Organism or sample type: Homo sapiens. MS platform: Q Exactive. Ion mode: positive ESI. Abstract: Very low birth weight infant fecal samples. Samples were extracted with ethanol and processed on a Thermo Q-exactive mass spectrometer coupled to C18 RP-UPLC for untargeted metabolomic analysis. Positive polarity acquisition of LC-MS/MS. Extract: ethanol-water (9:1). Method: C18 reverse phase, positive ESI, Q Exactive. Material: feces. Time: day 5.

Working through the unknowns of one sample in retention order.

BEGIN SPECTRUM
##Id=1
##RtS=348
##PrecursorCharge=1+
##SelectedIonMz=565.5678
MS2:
282.2782 (1.00) "C18H36NO+"
310.3094 (0.99) "C20H40NO+"
281.2952 (0.33) "C18H37N2+"
309.3262 (0.29) "C20H41N2+"
299.3051 (0.28) "C18H39N2O+"
264.2687 (0.27) "C18H34N+"
327.3370 (0.21) "C20H43N2O+"
283.2831 (0.18)
311.3126 (0.17)
71.0860 (0.13) "C5H11+"
57.0704 (0.13) "C4H9+"
565.5625 (0.10) "C36H73N2O2+ (precursor)"
85.1013 (0.09) "C6H13+"
59.0497 (0.09) "C3H7O+"
END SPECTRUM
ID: [M+H]+ of C36H72N2O2; probably N-[2-(hexadecanoylamino)ethyl]octadecanamide, CCCCCCCCCCCCCCCCCC(=O)NCCNC(=O)CCCCCCCCCCCCCCC or a near isomer.
Possible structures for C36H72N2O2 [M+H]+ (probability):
  N-[2-(hexadecanoylamino)ethyl]octadecanamide, CCCCCCCCCCCCCCCCCC(=O)NCCNC(=O)CCCCCCCCCCCCCCC 72%
  something else 28%

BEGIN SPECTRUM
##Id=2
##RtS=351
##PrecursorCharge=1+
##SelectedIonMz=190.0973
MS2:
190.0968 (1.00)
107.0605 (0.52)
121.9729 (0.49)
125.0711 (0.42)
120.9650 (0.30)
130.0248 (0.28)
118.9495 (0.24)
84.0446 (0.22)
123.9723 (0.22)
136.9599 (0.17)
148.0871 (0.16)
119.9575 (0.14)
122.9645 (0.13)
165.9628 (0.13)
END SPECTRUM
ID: Likely formula C10H11N3O ([M+H]+, ion C10H12N3O+).

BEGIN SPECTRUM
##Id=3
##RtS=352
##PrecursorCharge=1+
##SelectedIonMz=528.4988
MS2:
311.2939 (1.00) "C20H39O2+"
265.2525 (0.81) "C18H33O+"
247.2422 (0.76) "C18H31+"
135.1168 (0.41) "C10H15+"
83.0857 (0.36) "C6H11+"
95.0856 (0.35) "C7H11+"
121.1013 (0.34) "C9H13+"
81.0701 (0.33) "C6H9+"
97.1013 (0.32) "C7H13+"
69.0703 (0.32) "C5H9+"
149.1328 (0.31) "C11H17+"
57.0704 (0.27) "C4H9+"
109.1012 (0.24) "C8H13+"
111.1171 (0.21) "C8H15+"
END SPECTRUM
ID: Best ion formula, uncertain: C32H66NO4+. Another ion of the same compound would help confirm this.
